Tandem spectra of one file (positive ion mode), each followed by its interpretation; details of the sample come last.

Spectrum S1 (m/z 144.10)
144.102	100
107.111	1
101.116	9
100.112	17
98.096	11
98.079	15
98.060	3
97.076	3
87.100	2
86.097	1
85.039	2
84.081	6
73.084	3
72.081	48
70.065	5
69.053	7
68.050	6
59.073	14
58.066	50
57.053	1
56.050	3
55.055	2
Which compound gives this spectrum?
Fragments with one fitting formula: 100.112 C6H14N+, 98.096 C6H12N+, 72.081 C4H10N+, 70.065 C4H8N+, 68.050 C4H6N+. RT = 11.0 min

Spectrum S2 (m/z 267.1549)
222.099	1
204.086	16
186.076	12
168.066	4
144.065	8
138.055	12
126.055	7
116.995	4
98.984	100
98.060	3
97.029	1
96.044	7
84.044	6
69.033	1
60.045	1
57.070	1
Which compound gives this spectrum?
Unassigned. RT = 11.3 min

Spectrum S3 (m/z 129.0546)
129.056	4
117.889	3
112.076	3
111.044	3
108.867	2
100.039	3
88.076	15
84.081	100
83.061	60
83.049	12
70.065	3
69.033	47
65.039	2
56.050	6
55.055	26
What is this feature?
Fragments with one fitting formula: 83.061 C4H7N2+, 83.049 C5H7O+, 69.033 C4H5O+, 56.050 C3H6N+, 55.055 C4H7+. RT = 11.3 min

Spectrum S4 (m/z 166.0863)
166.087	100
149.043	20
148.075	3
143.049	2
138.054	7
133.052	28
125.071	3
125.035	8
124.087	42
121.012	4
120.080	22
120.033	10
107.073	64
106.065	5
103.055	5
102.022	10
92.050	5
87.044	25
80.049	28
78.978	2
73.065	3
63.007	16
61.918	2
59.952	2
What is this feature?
Fragments with one fitting formula: 124.087 C6H10N3+, 120.080 C8H10N+, 106.065 C7H8N+, 87.044 C4H7O2+, 80.049 C5H6N+. RT = 10.9 min

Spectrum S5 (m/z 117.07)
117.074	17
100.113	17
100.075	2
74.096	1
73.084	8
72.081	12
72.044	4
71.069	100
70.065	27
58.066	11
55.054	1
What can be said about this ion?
No confident match or formula. RT = 10.9 min

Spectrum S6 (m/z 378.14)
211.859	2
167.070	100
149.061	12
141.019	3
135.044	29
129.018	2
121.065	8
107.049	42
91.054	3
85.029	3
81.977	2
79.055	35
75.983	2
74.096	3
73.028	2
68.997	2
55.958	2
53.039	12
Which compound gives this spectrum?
Fragments with one fitting formula: 121.065 C8H9O+, 107.049 C7H7O+, 79.055 C6H7+, 53.039 C4H5+. RT = 11.0 min

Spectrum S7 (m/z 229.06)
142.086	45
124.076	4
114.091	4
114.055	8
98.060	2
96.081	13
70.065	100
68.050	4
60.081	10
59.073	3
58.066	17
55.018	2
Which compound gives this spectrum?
Fragments with one fitting formula: 114.055 C5H8NO2+, 70.065 C4H8N+, 60.081 C3H10N+, 58.066 C3H8N+. RT = 10.9 min

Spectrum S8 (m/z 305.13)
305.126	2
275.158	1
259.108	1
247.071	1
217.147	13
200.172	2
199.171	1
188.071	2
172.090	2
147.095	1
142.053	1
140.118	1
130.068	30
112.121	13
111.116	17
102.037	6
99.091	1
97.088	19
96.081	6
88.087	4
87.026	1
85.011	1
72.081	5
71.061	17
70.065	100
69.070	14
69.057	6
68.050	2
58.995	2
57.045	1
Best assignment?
Fragments with one fitting formula: 111.116 C8H15+, 96.081 C6H10N+, 71.061 C3H7N2+, 70.065 C4H8N+, 69.070 C5H9+. RT = 10.9 min

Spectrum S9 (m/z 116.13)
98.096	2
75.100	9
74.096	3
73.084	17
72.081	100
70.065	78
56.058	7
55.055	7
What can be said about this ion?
Fragments with one fitting formula: 72.081 C4H10N+. RT = 11.2 min

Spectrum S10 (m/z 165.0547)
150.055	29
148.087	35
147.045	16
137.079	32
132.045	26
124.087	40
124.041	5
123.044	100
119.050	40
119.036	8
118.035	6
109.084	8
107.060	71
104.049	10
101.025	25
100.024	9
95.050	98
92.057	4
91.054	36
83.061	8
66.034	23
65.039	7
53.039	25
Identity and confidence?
Fragments with one fitting formula: 123.044 C7H7O2+, 107.060 C6H7N2+, 95.050 C6H7O+, 91.054 C7H7+, 53.039 C4H5+. RT = 11.3 min

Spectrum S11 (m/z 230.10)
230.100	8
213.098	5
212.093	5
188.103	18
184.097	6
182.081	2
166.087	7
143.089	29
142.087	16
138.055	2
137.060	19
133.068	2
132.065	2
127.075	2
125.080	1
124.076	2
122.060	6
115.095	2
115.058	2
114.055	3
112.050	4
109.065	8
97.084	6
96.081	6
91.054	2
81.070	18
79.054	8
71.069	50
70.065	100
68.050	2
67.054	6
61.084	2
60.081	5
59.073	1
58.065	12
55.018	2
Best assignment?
Fragments with one fitting formula: 79.054 C6H7+, 70.065 C4H8N+, 67.054 C5H7+, 60.081 C3H10N+, 58.065 C3H8N+. RT = 10.6 min

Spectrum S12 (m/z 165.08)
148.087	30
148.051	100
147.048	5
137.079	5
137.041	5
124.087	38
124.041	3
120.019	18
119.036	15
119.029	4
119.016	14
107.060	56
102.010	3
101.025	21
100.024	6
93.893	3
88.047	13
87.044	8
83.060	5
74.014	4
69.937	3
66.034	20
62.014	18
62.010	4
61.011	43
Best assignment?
No confident match or formula. RT = 10.9 min

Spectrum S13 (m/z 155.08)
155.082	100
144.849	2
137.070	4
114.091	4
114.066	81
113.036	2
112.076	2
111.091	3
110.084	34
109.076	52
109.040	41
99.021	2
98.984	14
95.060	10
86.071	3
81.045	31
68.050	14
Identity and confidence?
Fragments with one fitting formula: 114.066 C4H8N3O+, 109.076 C6H9N2+, 109.040 C5H5N2O+, 81.045 C4H5N2+, 68.050 C4H6N+. RT = 10.6 min

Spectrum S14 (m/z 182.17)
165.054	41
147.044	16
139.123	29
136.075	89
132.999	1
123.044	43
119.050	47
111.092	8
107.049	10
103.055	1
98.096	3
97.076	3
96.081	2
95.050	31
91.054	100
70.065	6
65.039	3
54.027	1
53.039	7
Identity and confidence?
Not annotated. RT = 11.2 min

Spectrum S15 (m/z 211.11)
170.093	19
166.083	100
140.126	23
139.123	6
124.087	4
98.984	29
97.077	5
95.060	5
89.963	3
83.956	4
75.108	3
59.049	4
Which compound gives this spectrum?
Fragments with one fitting formula: 139.123 C8H15N2+, 97.077 C5H9N2+. RT = 10.7 min

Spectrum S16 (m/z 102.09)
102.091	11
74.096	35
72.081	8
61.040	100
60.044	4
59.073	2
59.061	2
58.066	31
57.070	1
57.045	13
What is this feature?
Fragments with one fitting formula: 74.096 C4H12N+, 72.081 C4H10N+, 58.066 C3H8N+, 57.045 C2H5N2+. RT = 11.1 min

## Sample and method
Species: Homo sapiens
MS platform: Q Exactive
Smoking: NonSmoker
Extract: chloroform/methanol/water (1:3:1)
Material: urine
Clinical group: resistant hypertension patients
Method: pHILIC, Q Exactive, positive mode MS/MS
Title: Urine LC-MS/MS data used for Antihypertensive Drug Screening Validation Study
